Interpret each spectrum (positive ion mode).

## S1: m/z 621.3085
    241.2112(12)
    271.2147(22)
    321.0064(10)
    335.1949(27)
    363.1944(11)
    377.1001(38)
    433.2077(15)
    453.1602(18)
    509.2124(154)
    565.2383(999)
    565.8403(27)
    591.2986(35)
Ion formula C33H51O7P2+; adduct and structure open. This scan alone may not settle the call. Some main peaks are unassigned, so the spectrum may be mixed. RT 12.8 min.

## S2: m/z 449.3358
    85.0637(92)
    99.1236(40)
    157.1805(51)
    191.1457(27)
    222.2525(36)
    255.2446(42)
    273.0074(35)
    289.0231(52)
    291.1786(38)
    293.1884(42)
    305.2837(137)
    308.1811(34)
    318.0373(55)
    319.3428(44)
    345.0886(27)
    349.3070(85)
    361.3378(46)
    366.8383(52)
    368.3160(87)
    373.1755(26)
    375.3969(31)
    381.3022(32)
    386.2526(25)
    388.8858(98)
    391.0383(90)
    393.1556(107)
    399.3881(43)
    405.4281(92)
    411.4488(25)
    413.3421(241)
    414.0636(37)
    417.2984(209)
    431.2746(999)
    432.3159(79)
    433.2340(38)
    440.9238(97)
Ion formula probably C26H45N2O4+. Some main peaks are unassigned, so the spectrum may be mixed. RT 11.9 min.

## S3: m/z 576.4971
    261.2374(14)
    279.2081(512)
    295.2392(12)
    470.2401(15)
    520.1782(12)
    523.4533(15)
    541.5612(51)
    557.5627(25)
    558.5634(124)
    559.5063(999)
Ion formula probably C36H66NO4+. This scan alone may not settle the call. Some main peaks are unassigned, so the spectrum may be mixed. RT 12.5 min.

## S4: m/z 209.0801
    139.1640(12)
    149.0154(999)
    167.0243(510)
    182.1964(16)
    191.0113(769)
Ion formula probably C11H13O4+. Some main peaks are unassigned, so the spectrum may be mixed. RT 13.0 min.

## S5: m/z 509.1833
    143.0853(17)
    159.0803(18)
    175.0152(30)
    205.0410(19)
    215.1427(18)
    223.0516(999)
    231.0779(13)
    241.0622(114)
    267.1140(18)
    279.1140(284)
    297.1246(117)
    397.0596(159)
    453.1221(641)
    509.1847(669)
Likely metal adduct ion. RT 12.0 min.

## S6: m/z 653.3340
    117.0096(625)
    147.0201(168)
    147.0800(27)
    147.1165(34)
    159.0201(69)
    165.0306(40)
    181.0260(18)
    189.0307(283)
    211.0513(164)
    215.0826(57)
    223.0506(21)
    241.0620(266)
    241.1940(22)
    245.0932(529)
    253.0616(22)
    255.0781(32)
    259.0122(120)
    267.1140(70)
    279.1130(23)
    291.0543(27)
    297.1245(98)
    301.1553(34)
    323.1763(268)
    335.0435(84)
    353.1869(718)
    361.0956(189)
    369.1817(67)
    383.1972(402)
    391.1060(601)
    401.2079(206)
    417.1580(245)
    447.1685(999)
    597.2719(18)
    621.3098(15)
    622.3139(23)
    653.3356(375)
Ion formula probably C34H55O8P2+. RT 12.0 min.
Peak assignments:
- 147.0201 = C5H8O3P+
- 159.0201 = C6H8O3P+
- 189.0307 = C7H10O4P+
- 211.0513 = C10H12O3P+
- 215.0826 = C10H16O3P+
- 241.0620 = C11H14O4P+
- 245.0932 = C11H18O4P+
- 259.0122 = C6H13O7P2+
- 267.1140 = C14H20O3P+
- 297.1245 = C15H22O4P+
- 323.1763 = C18H28O3P+
- 335.0435 = C12H17O7P2+
- 353.1869 = C19H30O4P+
- 361.0956 = C15H23O6P2+
- 369.1817 = C19H30O5P+
- 383.1972 = C20H32O5P+
- 391.1060 = C16H25O7P2+
- 417.1580 = C19H31O6P2+
- 447.1685 = C20H33O7P2+
- 653.3356 = precursor

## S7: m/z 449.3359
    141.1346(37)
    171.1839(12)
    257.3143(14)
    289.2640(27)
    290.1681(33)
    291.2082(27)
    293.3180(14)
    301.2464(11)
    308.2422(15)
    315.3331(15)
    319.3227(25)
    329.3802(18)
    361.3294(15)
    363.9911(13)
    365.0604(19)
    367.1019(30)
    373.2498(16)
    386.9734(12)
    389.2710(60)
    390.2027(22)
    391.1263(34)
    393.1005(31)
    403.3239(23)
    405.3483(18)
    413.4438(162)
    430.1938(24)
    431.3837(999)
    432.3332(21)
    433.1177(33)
Ion formula probably C26H45N2O4+. This scan alone may not settle the call. Some main peaks are unassigned, so the spectrum may be mixed. RT 12.6 min.

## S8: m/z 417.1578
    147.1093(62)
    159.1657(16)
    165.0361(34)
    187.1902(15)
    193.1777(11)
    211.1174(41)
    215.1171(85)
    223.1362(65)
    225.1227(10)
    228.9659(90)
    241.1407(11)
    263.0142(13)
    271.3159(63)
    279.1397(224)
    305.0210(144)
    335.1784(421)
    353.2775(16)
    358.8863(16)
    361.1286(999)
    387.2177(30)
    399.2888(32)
Ion formula probably C19H31O6P2+. This scan alone may not settle the call. Some main peaks are unassigned, so the spectrum may be mixed. RT 12.7 min.

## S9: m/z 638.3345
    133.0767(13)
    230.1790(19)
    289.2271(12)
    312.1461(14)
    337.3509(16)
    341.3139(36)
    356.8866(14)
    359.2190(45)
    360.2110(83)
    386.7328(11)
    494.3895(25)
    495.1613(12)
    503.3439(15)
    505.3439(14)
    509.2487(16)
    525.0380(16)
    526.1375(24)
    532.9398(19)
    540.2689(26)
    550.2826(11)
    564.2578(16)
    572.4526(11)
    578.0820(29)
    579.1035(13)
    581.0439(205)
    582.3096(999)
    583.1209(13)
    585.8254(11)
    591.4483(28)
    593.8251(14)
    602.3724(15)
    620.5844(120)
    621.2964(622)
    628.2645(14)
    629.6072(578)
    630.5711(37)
Ion formula C33H54NO7P2+; adduct and structure open. This ion alone may not settle the call. RT 12.3 min.

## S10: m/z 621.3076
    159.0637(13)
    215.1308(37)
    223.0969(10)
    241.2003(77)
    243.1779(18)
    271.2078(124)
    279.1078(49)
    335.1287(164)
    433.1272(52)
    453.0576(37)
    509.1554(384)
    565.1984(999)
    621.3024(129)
Ion formula C33H51O7P2+; adduct and structure open. This scan alone may not settle the call. Some main peaks are unassigned, so the spectrum may be mixed. RT 12.1 min.

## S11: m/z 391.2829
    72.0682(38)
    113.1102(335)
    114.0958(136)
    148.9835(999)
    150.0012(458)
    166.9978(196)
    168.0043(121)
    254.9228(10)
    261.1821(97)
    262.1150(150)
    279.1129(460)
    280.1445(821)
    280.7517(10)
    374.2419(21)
Ion formula probably C24H39O4+. This scan alone may not settle the call. Some main peaks are unassigned, so the spectrum may be mixed. RT 11.9 min.

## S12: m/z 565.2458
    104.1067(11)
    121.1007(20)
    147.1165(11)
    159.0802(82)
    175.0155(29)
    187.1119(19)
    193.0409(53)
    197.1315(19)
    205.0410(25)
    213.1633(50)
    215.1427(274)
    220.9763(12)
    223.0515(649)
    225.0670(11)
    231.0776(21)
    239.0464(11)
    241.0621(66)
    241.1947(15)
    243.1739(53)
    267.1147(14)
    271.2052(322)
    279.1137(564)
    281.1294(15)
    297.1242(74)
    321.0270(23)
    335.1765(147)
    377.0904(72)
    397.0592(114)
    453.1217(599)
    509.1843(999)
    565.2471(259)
Ion formula probably C29H43O7P2+. RT 12.0 min.
Peak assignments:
- 159.0802 = C11H11O+
- 213.1633 = C16H21+
- 215.1427 = C15H19O+
- 223.0515 = C11H12O3P+
- 241.0621 = C11H14O4P+
- 243.1739 = C17H23O+
- 271.2052 = C19H27O+
- 279.1137 = C15H20O3P+
- 297.1242 = C15H22O4P+
- 335.1765 = C19H28O3P+
- 377.0904 = C15H23O7P2+
- 397.0592 = C17H19O7P2+
- 453.1217 = C21H27O7P2+
- 509.1843 = C25H35O7P2+ (C4H8 lost)
- 565.2471 = precursor

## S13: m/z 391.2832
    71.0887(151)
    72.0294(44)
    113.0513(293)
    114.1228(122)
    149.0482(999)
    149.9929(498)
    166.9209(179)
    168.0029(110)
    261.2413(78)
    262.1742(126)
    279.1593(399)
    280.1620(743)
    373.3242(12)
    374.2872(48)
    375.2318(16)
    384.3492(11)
Ion formula probably C24H39O4+. Some main peaks are unassigned, so the spectrum may be mixed. RT 12.3 min.

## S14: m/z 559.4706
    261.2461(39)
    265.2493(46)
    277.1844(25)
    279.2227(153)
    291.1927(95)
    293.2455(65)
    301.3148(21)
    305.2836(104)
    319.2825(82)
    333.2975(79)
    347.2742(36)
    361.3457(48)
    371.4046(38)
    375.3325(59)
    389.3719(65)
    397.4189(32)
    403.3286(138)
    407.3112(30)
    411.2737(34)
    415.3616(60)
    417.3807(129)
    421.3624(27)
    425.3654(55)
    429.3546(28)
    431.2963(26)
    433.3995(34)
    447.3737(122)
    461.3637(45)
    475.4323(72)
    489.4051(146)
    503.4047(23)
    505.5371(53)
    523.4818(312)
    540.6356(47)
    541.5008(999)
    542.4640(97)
Ion formula probably C36H63O4+. This scan alone may not settle the call. Some main peaks are unassigned, so the spectrum may be mixed. RT 12.6 min.

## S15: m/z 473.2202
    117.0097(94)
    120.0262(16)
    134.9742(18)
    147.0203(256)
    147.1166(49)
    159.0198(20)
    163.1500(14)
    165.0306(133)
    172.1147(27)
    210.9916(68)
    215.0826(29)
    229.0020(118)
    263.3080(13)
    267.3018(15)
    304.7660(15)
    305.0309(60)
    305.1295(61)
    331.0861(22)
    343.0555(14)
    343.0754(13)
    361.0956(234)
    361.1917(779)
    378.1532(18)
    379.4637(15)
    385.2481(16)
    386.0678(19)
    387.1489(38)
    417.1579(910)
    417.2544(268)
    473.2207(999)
Precursor loses C4H8 to 417.1579. Low-mass fragments fit 147.1166 C11H15+. RT 12.6 min.

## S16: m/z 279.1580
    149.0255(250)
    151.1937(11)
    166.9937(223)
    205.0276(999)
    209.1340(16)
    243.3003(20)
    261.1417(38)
Ion formula C16H23O4+; adduct and structure open. This scan alone may not settle the call. Some main peaks are unassigned, so the spectrum may be mixed. RT 11.9 min.

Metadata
Sample origin: Homo sapiens
Acquired on: LTQ Velos ETD
Study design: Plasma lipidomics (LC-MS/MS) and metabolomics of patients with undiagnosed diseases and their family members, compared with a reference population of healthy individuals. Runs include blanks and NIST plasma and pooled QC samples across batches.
Method: LC-MS/MS lipidomics, positive mode
Material: blood plasma
Clinical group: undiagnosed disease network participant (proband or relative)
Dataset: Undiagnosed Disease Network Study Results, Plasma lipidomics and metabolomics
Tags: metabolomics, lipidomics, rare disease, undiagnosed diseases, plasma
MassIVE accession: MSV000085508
